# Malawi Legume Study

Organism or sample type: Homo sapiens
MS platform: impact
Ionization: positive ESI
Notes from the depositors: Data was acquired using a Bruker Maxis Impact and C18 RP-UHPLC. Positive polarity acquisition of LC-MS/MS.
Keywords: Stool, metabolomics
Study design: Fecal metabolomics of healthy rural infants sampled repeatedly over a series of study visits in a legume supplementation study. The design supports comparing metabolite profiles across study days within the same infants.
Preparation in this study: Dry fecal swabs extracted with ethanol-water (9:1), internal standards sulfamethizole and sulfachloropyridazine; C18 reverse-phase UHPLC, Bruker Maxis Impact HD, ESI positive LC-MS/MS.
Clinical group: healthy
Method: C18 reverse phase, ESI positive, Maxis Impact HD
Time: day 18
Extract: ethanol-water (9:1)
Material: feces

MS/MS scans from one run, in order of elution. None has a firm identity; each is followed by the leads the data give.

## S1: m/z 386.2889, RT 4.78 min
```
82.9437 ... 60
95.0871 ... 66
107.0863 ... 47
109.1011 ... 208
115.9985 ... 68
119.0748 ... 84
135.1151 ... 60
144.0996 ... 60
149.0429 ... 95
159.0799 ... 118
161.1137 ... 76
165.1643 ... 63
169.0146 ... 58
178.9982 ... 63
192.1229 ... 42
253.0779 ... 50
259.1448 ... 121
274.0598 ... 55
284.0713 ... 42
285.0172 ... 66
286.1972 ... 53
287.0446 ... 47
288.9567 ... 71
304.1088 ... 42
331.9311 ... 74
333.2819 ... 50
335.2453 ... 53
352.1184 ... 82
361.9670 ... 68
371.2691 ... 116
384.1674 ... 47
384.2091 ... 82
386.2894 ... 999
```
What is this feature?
Ion formula probably C21H40NO5+. This scan alone may not settle the call.

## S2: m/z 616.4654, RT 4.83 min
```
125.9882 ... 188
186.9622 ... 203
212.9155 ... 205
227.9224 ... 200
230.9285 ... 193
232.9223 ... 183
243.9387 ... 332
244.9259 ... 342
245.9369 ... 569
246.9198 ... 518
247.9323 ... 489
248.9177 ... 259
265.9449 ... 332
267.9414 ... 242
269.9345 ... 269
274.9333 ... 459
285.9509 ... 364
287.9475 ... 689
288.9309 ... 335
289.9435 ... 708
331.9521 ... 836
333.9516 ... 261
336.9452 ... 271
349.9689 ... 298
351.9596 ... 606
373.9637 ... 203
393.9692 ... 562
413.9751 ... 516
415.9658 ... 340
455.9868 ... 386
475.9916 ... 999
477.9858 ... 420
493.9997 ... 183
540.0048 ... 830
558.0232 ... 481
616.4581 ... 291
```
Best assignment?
Ion formula probably C30H66NO11+. This scan alone may not settle the call. Much of the strong signal is not assigned to this ion.

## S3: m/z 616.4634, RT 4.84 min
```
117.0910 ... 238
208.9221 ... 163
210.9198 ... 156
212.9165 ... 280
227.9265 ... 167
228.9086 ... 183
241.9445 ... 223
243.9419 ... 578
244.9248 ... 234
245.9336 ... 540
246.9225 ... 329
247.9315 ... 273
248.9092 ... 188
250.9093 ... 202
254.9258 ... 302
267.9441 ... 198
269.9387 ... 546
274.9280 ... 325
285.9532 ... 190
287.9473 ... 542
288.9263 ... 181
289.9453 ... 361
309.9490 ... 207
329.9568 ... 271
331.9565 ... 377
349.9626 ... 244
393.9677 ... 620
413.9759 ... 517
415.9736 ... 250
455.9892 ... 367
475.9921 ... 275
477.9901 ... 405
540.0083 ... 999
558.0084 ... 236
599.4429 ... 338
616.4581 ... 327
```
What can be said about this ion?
The ion is C30H66NO11+. This scan alone may not settle the call. Much of the strong signal is not assigned to this ion.

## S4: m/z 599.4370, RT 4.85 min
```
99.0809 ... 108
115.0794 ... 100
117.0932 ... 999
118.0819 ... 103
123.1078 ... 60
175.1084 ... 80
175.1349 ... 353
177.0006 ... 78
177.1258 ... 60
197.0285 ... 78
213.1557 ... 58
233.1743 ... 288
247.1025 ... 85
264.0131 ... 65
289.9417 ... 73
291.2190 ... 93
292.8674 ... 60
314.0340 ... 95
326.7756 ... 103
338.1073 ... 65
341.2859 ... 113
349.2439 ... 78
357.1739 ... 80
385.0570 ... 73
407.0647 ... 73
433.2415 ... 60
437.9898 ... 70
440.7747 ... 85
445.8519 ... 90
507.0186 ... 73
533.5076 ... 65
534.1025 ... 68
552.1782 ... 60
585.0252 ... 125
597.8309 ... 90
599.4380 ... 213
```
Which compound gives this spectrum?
The ion is C30H63O11+. Much of the strong signal is not assigned to this ion.

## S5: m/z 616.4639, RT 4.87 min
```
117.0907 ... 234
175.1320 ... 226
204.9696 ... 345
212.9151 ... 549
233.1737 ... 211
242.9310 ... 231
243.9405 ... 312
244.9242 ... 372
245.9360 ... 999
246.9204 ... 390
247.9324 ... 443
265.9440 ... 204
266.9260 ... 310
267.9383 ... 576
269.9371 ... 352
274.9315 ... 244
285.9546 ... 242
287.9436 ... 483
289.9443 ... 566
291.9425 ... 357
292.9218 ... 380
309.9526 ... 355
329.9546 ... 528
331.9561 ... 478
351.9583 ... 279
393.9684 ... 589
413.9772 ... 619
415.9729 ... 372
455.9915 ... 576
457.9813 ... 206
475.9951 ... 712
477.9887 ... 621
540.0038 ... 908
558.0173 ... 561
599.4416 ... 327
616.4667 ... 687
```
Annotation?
The ion is C30H66NO11+. This scan alone may not settle the call. Much of the strong signal is not assigned to this ion.

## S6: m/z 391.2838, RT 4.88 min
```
91.0501 ... 49
95.0882 ... 60
99.0469 ... 45
133.1032 ... 74
145.0991 ... 45
149.1298 ... 39
151.1171 ... 64
159.1202 ... 55
161.1351 ... 77
177.0886 ... 37
178.0822 ... 45
180.0944 ... 37
197.0030 ... 37
199.1494 ... 100 "C15H19+"
205.1179 ... 99
208.1318 ... 47
213.1636 ... 104 "C16H21+"
214.1648 ... 47
247.1713 ... 86 "C16H23O2+"
249.1294 ... 44
259.0388 ... 40
259.1822 ... 42
273.1916 ... 53
319.2446 ... 50 "C24H31+ loss of H8O4"
320.2422 ... 47
337.2532 ... 330 "C24H33O+ loss of 3 H2O"
338.2598 ... 68
339.2584 ... 99
339.7413 ... 63
348.7366 ... 41
355.2646 ... 999 "C24H35O2+ loss of 2 H2O"
356.2621 ... 232
357.2656 ... 63
373.2746 ... 565 "C24H37O3+ loss of H2O"
374.2771 ... 82
380.2825 ... 76
```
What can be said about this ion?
The ion is C24H39O4+. Likely class: Steroids and steroid derivatives. This scan alone may not settle the call. Estimated probability 0.97.

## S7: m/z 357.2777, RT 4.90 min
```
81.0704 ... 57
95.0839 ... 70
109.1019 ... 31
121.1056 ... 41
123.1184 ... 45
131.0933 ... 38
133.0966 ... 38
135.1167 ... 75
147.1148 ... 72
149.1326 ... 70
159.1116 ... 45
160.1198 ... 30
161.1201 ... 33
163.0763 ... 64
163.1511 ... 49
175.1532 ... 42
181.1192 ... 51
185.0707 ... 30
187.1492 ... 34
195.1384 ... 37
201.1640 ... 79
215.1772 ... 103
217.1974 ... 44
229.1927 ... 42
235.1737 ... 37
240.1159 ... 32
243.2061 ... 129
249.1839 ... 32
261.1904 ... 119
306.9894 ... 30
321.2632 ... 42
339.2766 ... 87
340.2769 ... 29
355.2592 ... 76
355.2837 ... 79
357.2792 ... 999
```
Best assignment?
Ion formula probably C24H37O2+.

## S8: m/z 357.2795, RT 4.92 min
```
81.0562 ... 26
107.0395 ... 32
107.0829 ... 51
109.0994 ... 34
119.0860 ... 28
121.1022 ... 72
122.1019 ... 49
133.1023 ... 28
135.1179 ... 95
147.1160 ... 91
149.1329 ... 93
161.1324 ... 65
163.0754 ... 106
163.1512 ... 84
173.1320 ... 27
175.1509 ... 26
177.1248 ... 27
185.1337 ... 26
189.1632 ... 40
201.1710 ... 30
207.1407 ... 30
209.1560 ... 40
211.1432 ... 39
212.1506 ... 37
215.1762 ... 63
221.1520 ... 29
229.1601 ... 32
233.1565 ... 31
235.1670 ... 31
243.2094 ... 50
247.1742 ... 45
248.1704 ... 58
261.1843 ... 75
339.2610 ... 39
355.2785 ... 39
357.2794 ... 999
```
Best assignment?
The ion is C24H37O2+.

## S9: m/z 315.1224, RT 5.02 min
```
105.0334 ... 123 "C7H5O+ benzoyl"
149.0594 ... 999 "C9H9O2+"
150.0619 ... 100
```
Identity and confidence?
Likely Diethylene glycol dibenzoate, O=C(OCCOCCOC(=O)c1ccccc1)c1ccccc1 (C18H18O5, [M+H]+). Estimated probability 0.84.
Structure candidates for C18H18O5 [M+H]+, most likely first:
- Diethylene glycol dibenzoate, O=C(OCCOCCOC(=O)c1ccccc1)c1ccccc1: 0.84
- none of these: 0.16

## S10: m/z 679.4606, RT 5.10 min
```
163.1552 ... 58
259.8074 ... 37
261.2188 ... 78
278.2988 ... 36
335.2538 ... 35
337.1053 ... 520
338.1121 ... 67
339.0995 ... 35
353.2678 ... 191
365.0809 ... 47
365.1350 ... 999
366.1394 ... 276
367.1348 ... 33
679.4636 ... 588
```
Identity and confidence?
Ion formula probably C33H68NaO12+. This ion alone may not settle the call.

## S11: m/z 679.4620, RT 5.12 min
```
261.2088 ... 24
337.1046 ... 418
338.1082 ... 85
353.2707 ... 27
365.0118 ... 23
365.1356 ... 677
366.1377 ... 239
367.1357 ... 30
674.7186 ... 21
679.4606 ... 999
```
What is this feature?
Ion formula probably C33H68NaO12+. This ion alone may not settle the call.

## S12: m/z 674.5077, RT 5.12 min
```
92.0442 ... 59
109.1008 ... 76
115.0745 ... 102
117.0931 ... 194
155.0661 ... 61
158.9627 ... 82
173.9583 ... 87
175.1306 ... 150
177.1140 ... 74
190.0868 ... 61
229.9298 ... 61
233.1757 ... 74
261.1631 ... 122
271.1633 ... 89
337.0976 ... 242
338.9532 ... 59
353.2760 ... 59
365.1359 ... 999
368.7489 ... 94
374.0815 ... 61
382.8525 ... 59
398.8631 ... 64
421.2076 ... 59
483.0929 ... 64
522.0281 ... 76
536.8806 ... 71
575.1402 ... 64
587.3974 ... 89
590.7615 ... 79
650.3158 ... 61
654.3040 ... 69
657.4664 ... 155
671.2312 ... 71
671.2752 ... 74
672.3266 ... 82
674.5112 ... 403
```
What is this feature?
Ion formula probably C33H72NO12+. This scan alone may not settle the call.

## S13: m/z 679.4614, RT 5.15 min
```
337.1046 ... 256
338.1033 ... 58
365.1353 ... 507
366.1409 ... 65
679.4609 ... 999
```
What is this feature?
Ion formula probably C33H68NaO12+. This ion alone may not settle the call.

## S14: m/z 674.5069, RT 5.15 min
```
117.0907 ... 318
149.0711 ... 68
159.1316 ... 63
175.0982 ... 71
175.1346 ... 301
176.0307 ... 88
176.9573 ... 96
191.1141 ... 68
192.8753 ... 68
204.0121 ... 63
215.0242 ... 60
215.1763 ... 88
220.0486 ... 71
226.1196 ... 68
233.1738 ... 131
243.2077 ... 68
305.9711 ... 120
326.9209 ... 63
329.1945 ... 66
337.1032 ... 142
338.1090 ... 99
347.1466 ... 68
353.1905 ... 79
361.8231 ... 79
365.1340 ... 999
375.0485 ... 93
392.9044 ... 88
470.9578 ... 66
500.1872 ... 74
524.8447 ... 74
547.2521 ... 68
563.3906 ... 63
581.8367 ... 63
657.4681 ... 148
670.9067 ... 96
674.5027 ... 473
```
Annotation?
Ion formula probably C33H72NO12+. This scan alone may not settle the call.

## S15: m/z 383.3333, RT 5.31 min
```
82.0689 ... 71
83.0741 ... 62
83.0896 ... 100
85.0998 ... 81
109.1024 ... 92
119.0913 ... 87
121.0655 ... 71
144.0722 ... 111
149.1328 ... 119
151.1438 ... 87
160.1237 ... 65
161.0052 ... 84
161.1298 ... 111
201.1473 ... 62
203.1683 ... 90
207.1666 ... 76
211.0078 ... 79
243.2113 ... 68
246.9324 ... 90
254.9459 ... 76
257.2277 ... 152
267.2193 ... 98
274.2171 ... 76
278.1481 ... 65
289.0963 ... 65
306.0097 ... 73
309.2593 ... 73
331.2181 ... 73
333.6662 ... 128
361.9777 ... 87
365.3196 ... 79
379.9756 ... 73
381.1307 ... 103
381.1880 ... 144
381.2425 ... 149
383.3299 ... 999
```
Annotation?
The ion is C27H43O+. This scan alone may not settle the call.

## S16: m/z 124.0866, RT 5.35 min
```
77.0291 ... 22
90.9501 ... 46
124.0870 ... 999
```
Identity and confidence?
The ion is C6H10N3+. This scan alone may not settle the call.
